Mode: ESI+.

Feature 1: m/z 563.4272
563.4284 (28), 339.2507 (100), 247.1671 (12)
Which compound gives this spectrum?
Ion formula probably C32H60NaO6+. Estimated probability 0.69. RT = 7.0 min.
Peaks: m/z 563.4284 C32H60NaO6+ (precursor); m/z 339.2507 C18H36NaO4+; m/z 247.1671 C14H24NaO2+

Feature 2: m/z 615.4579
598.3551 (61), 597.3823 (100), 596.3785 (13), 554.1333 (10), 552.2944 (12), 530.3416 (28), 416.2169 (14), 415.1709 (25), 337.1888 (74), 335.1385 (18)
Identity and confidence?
Ion formula probably C36H64NaO6+. This scan alone may not settle the call. RT = 7.1 min

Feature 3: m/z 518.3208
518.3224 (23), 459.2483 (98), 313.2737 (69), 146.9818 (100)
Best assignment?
Tentatively the lipid LPC 16:0 (C24H50NO7P, [M+Na]+). Estimated probability 0.64. RT = 7.2 min.
Peaks: m/z 518.3224 C24H50NNaO7P+ (precursor); m/z 459.2483 C21H41NaO7P+ (C3H9N lost); m/z 313.2737 C19H37O3+; m/z 146.9818 C2H5NaO4P+

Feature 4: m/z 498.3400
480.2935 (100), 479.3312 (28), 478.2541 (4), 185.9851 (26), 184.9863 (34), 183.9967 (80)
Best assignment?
Ion formula probably C27H48NO7+. This scan alone may not settle the call. Some main peaks are unassigned, so the spectrum may be mixed. RT = 7.2 min

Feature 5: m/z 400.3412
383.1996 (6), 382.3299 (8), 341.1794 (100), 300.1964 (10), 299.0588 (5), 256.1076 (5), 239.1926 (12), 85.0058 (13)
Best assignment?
Composition C23H46NO4+; not identified further. Some main peaks are unassigned, so the spectrum may be mixed. RT = 7.4 min

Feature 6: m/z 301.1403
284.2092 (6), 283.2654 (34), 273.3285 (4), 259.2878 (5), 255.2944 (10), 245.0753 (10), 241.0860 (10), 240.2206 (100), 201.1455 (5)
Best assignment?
Composition C16H22NaO4+; not identified further. Another ion of the same compound would help confirm this. RT = 7.4 min

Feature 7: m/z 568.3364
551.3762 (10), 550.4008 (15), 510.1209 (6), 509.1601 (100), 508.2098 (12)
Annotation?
Composition C28H52NNaO7P+; not identified further. This scan alone may not settle the call. Some main peaks are unassigned, so the spectrum may be mixed. RT = 7.4 min

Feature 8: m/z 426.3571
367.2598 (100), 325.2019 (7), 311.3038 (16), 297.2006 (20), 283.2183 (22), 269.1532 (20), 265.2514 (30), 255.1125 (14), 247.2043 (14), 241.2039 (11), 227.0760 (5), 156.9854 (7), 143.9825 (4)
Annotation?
Ion formula probably C25H48NO4+. This scan alone may not settle the call. Some main peaks are unassigned, so the spectrum may be mixed. RT = 7.5 min

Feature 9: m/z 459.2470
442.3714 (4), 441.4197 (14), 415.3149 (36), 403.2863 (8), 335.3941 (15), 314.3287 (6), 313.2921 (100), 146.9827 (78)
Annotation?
Ion formula probably C21H41NaO7P+. This scan alone may not settle the call. RT = 7.6 min

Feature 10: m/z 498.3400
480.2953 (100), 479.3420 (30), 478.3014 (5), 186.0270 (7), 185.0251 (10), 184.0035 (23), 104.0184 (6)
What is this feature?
Ion formula probably C27H48NO7+. This scan alone may not settle the call. Some main peaks are unassigned, so the spectrum may be mixed. RT = 7.6 min

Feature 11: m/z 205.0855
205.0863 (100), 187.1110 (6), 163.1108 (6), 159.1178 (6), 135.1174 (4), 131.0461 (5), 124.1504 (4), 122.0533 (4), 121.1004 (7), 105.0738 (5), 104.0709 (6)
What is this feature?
Ion formula probably C12H13O3+. This scan alone may not settle the call. RT = 7.6 min

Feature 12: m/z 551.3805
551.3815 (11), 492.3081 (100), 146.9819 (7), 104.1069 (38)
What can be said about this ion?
Neutral losses: C3H9N to 492.3081. Small ions: 104.1069 C5H14NO+. Commonly read as 104.1069 (choline), though other structures fit. RT = 7.7 min

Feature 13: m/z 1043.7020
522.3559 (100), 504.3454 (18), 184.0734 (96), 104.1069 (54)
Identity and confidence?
Composition C52H105N2O14P2+; not identified further. Likely class: Glycerophospholipids. Estimated probability 0.99. RT = 7.8 min.
Peaks: m/z 184.0734 C5H15NO4P+; m/z 104.1069 C5H14NO+

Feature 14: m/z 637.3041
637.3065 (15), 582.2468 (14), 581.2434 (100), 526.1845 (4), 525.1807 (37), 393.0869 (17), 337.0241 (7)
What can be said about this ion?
Ion formula probably C33H51O8P2+. Estimated probability 0.58. RT = 7.8 min.
Peaks: m/z 637.3065 C33H51O8P2+ (precursor); m/z 581.2434 C29H43O8P2+ (C4H8 lost); m/z 525.1807 C25H35O8P2+ (C8H16 lost); m/z 393.0869 C15H23O8P2+; m/z 337.0241 C11H15O8P2+
Chance of each structure for C33H50O8P2 [M+H]+: CC(C)(C)c1ccc(OP2(=O)OCC3(CO2)COP(=O)(Oc2ccc(C(C)(C)C)cc2C(C)(C)C)OC3)c(C(C)(C)C)c1, p=47%; none of these, p=53%

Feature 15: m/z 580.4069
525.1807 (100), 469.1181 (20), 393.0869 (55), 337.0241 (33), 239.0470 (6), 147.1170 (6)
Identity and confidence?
Ion formula probably C28H59N3O7P+. This scan alone may not settle the call. Some main peaks are unassigned, so the spectrum may be mixed. RT = 7.8 min

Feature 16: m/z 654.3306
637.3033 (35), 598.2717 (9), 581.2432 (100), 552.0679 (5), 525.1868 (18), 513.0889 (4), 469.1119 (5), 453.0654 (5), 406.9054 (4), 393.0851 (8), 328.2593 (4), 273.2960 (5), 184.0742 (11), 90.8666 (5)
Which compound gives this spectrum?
Ion formula probably C33H54NO8P2+. Estimated probability 0.58. RT = 7.8 min.
Peaks: m/z 637.3033 C33H51O8P2+ (NH3 lost); m/z 581.2432 C29H43O8P2+ (C4H11N lost); m/z 393.0851 C15H23O8P2+; m/z 184.0742 C5H15NO4P+
Chance of each structure for C33H50O8P2 [M+NH4]+: CC(C)(C)c1ccc(OP2(=O)OCC3(CO2)COP(=O)(Oc2ccc(C(C)(C)C)cc2C(C)(C)C)OC3)c(C(C)(C)C)c1, p=33%; none of these, p=67%

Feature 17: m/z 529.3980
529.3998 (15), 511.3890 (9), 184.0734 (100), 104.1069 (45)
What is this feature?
Formula candidates: C32H53N2O4+ (89% of fragment height). If right, neutral C32H52N2O4, [M+H]+. Assuming C32H53N2O4+: main product ions: 511.3890 C32H51N2O3+, 104.1069 C5H14NO+. RT = 7.9 min

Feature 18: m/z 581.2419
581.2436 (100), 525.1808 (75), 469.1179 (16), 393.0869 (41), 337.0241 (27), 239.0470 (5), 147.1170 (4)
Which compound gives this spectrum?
Neutral losses: C4H8 to 525.1808. Small ions: 147.1170 C11H15+. Formula candidates: C29H43O8P2+ (100% of fragment height). RT = 8.0 min

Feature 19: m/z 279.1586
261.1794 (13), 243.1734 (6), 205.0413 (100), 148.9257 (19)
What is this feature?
Composition C16H23O4+; not identified further. This scan alone may not settle the call. Some main peaks are unassigned, so the spectrum may be mixed. RT = 8.1 min

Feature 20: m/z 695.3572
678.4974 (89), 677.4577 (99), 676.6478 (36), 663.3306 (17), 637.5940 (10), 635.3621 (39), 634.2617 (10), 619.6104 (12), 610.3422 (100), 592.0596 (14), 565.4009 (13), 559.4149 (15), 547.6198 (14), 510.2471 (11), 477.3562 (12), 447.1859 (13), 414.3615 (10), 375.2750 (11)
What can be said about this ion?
Ion formula probably C35H57N2O8P2+. Another ion of the same compound would help confirm this. RT = 8.1 min

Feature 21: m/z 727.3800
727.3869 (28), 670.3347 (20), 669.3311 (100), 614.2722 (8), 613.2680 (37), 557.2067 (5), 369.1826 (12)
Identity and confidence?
No annotation. RT = 8.1 min

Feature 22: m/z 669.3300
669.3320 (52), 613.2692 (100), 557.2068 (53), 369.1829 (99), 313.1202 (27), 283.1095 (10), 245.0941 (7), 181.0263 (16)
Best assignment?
Neutral losses: C4H8 to 613.2692. Formula candidates: C34H55O9P2+ (100% of fragment height). RT = 8.1 min

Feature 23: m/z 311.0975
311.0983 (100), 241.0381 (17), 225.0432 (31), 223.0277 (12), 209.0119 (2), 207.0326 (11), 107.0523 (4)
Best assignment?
Reads as siloxane background ion. Estimated probability 0.95. RT = 8.2 min

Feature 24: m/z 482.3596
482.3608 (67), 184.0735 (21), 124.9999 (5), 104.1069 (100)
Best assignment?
Probably LPC O-16:0, C24H52NO6P, as [M+H]+. Estimated probability 0.84. RT = 8.2 min.
Peaks: m/z 482.3608 C24H53NO6P+ (precursor); m/z 184.0735 C5H15NO4P+; m/z 124.9999 C2H6O4P+; m/z 104.1069 C5H14NO+

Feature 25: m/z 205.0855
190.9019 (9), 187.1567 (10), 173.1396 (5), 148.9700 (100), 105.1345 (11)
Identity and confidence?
Ion formula probably C12H13O3+. This scan alone may not settle the call. Some main peaks are unassigned, so the spectrum may be mixed. RT = 8.3 min

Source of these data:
Organism or sample type: Homo sapiens
MS platform: LTQ Velos ETD
Clinical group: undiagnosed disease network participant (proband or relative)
Material: blood plasma
Method: LC-MS/MS lipidomics positive mode
Data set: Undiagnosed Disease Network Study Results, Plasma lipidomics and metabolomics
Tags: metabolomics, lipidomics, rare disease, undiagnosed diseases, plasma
